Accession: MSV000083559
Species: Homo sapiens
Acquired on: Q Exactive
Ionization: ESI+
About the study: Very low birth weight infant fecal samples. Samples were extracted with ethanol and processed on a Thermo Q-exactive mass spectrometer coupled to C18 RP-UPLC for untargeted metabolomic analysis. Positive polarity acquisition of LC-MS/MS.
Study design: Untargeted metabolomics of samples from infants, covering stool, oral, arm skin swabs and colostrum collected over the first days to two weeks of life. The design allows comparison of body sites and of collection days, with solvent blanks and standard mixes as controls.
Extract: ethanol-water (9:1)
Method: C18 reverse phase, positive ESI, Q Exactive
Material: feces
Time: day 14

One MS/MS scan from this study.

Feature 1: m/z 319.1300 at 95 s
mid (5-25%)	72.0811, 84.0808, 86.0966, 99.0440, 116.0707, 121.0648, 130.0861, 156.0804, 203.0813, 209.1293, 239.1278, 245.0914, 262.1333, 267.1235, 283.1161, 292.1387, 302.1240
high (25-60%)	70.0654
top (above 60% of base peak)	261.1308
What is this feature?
Fragments with one fitting formula: 156.0804 C11H10N+, 116.0707 C5H10NO2+, 86.0966 C5H12N+, 84.0808 C5H10N+, 72.0811 C4H10N+, 70.0654 C4H8N+. Commonly read as 86.0966 (leucine or isoleucine immonium), 70.0654 (proline immonium), though other structures fit.
